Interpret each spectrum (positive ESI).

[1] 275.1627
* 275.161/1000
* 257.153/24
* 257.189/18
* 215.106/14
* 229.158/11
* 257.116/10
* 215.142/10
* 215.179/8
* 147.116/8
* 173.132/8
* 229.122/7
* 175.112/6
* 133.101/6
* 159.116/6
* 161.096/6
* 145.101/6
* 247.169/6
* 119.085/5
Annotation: Losses from the precursor: H2O to 257.153, CH2O2 to 229.158, C2H6O to 229.122, C2H4O2 to 215.142. By mass alone: 173.132 C13H17+, 159.116 C12H15+, 147.116 C11H15+, 145.101 C11H13+, 133.101 C10H13+, 119.085 C9H11+. RT = 7.9 min

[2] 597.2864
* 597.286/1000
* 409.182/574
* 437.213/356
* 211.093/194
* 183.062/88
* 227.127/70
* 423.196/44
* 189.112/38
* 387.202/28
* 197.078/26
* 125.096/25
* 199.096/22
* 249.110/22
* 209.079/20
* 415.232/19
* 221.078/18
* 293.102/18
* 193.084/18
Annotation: Tentative composition C28H46NaO12+. RT = 8.0 min.
Peaks:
  m/z 125.096 C8H13O+
  m/z 183.062 C7H12NaO4+
  m/z 189.112 C9H17O4+
  m/z 197.078 C8H14NaO4+
  m/z 211.093 C9H16NaO4+
  m/z 227.127 C12H19O4+
  m/z 409.182 C19H30NaO8+
  m/z 437.213 C21H34NaO8+
  m/z 597.286 precursor

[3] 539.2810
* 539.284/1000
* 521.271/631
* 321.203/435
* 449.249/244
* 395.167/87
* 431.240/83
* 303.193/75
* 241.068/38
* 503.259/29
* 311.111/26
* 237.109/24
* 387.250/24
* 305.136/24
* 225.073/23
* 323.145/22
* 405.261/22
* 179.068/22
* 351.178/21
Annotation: Losses from the precursor: H2O to 521.271. RT = 8.0 min

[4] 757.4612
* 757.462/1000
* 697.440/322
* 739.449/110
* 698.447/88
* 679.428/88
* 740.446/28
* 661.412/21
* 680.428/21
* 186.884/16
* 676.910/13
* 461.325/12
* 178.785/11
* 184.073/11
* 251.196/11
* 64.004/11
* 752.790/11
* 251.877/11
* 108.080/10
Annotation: Tentative composition C42H65N2O10+. This scan alone may not settle the call. Confidence 0.86. RT = 8.0 min.
Peaks:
  m/z 679.428 C40H59N2O7+ loss of C2H6O3
  m/z 697.440 C40H61N2O8+ loss of C2H4O2
  m/z 698.447 C40H62N2O8+•
  m/z 739.449 C42H63N2O9+ loss of H2O
  m/z 757.462 precursor

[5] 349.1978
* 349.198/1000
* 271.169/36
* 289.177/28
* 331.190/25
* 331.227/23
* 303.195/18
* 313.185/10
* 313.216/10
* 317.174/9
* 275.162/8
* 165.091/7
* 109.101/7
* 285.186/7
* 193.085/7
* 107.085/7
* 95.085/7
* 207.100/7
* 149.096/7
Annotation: Tentative composition C18H30NaO5+. Confidence 0.59. RT = 8.1 min.
Peaks:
  m/z 95.085 C7H11+
  m/z 107.085 C8H11+
  m/z 109.101 C8H13+
  m/z 149.096 C10H13O+
  m/z 165.091 C10H13O2+
  m/z 193.085 C11H13O3+
  m/z 207.100 C12H15O3+
  m/z 271.169 C18H23O2+ loss of H7NaO3
  m/z 275.162 C17H23O3+ loss of CH7NaO2
  m/z 349.198 precursor

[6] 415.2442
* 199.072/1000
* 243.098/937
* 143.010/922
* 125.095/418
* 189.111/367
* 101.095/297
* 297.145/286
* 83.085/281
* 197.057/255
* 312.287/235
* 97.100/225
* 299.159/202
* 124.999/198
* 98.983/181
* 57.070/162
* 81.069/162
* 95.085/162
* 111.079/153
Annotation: Candidate ion formulas, none certain: C18H40O8P+, score 0.83; C23H36NaO5+, score 0.14. If right, neutral C18H39O8P, [M+H]+. If C18H40O8P+: main product ions: 297.145 C12H26O6P+, 243.098 C8H20O6P+, 199.072 C6H16O5P+, 197.057 C6H14O5P+, 189.111 C9H17O4+, 143.010 C2H8O5P+, 125.095 C8H13O+, 124.999 C2H6O4P+, 111.079 C7H11O+, 101.095 C6H13O+, 98.983 H4O4P+, 97.100 C7H13+, 95.085 C7H11+, 83.085 C6H11+, 81.069 C6H9+, 57.070 C4H9+. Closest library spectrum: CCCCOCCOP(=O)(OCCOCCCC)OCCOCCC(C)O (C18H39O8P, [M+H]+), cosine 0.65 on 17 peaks; too weak to name it. RT = 8.1 min

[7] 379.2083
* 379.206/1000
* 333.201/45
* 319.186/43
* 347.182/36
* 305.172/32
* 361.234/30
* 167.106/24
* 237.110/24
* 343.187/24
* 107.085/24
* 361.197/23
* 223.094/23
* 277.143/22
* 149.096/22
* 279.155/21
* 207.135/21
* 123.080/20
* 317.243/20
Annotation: Tentative composition C19H32NaO6+. This scan alone may not settle the call. Confidence 0.78. RT = 8.1 min.
Peaks:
  m/z 107.085 C8H11+
  m/z 123.080 C8H11O+
  m/z 149.096 C10H13O+
  m/z 167.106 C10H15O2+
  m/z 207.135 C11H20NaO2+
  m/z 223.094 C10H16NaO4+
  m/z 237.110 C11H18NaO4+
  m/z 277.143 C16H21O4+
  m/z 279.155 C14H24NaO4+
  m/z 305.172 C16H26NaO4+ loss of C3H6O2
  m/z 319.186 C17H28NaO4+ loss of C2H4O2
  m/z 347.182 C18H28NaO5+ loss of CH4O
  m/z 361.197 C19H30NaO5+ loss of H2O
  m/z 379.206 precursor

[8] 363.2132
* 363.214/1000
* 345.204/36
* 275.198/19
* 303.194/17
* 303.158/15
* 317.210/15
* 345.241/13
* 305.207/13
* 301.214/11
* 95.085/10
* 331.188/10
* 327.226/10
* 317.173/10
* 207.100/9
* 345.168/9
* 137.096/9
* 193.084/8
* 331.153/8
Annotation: Tentative composition C19H32NaO5+. Confidence 0.71. RT = 8.1 min.
Peaks:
  m/z 95.085 C7H11+
  m/z 137.096 C9H13O+
  m/z 207.100 C12H15O3+
  m/z 275.198 C16H28NaO2+ loss of C3H4O3
  m/z 301.214 C18H30NaO2+ loss of CH2O3
  m/z 303.194 C19H27O3+ loss of H5NaO2
  m/z 305.207 C17H30NaO3+ loss of C2H2O2
  m/z 363.214 precursor

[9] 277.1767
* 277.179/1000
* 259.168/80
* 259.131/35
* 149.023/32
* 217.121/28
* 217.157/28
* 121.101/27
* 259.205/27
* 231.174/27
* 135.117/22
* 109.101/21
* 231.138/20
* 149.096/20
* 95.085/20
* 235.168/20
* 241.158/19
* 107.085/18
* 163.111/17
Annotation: By mass alone: 135.117 C10H15+, 121.101 C9H13+, 109.101 C8H13+, 107.085 C8H11+, 95.085 C7H11+. RT = 8.2 min

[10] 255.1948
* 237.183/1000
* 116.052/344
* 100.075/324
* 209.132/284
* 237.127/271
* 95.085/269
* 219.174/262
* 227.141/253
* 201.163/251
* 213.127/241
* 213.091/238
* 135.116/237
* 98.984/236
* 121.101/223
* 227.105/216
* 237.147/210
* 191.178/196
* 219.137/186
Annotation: The ion is C15H27O3+. RT = 8.2 min

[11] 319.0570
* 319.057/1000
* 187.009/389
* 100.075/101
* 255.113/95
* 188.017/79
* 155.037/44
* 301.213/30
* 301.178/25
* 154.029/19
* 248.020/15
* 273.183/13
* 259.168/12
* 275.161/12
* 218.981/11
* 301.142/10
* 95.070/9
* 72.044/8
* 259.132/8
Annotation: C10H20N2NaO2S3+; most likely C10H20N2O2S3 as [M+Na]+. No structure assigned. Confidence 0.78. RT = 8.2 min.
Chance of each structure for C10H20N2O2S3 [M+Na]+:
  CCN(CC)C(=O)SSSC(=O)N(CC)CC (in silico): 20%
  something else: 80%
Peaks:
  m/z 100.075 C5H10NO+
  m/z 188.017 C5H11NNaOS2+
  m/z 255.113 C10H20N2NaO2S+ loss of S2
  m/z 319.057 precursor

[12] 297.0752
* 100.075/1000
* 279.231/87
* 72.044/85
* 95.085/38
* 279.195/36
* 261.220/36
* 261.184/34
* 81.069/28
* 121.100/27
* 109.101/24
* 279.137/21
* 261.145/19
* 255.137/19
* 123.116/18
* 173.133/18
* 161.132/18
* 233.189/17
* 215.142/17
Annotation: C10H21N2O2S3+; most likely C10H20N2O2S3 as [M+H]+. No structure assigned. Another ion of the same compound would help confirm this. Confidence 0.75. RT = 8.2 min.
Peaks:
  m/z 72.044 C3H6NO+
  m/z 100.075 C5H10NO+

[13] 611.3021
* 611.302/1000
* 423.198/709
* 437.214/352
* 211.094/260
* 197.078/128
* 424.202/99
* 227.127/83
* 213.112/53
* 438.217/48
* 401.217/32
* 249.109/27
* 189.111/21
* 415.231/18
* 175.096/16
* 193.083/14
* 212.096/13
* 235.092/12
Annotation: Tentative composition C29H48NaO12+. RT = 8.2 min.
Peaks:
  m/z 197.078 C8H14NaO4+
  m/z 211.094 C9H16NaO4+
  m/z 213.112 C11H17O4+
  m/z 227.127 C12H19O4+
  m/z 423.198 C20H32NaO8+
  m/z 437.214 C21H34NaO8+
  m/z 611.302 precursor

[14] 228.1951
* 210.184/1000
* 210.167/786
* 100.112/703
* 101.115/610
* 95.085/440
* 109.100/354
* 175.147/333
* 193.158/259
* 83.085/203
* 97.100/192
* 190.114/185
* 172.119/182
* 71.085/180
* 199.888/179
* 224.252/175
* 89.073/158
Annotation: C13H26NO2+; most likely C13H25NO2 as [M+H]+. No structure assigned. Confidence 0.83. RT = 8.3 min.
Chance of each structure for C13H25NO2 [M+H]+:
  13-aminotridec-8-enoic acid, NCCCCC=CCCCCCCC(=O)O: 34%
  something else: 66%
Peaks:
  m/z 71.085 C5H11+
  m/z 83.085 C6H11+
  m/z 95.085 C7H11+
  m/z 97.100 C7H13+
  m/z 100.112 C6H14N+
  m/z 109.100 C8H13+
  m/z 175.147 C13H19+ loss of 2 H2O + NH3
  m/z 193.158 C13H21O+ loss of H2O + NH3
  m/z 210.184 C13H24NO+ loss of H2O

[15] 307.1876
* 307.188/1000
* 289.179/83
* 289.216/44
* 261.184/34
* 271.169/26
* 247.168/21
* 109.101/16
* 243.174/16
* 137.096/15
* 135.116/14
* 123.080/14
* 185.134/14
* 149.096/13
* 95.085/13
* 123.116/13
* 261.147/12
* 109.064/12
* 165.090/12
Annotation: Losses from the precursor: C2H6O to 261.147. By mass alone: 137.096 C9H13O+, 135.116 C10H15+, 123.116 C9H15+, 123.080 C8H11O+, 109.101 C8H13+, 109.064 C7H9O+, 95.085 C7H11+. RT = 8.3 min

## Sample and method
Source given for the study: environmental samples
Instrument: LTQ Orbitrap Elite
Setting: coastal air
Material: aerosol
Latitude and longitude as deposited: 32.87 N, 117.25 W
Method: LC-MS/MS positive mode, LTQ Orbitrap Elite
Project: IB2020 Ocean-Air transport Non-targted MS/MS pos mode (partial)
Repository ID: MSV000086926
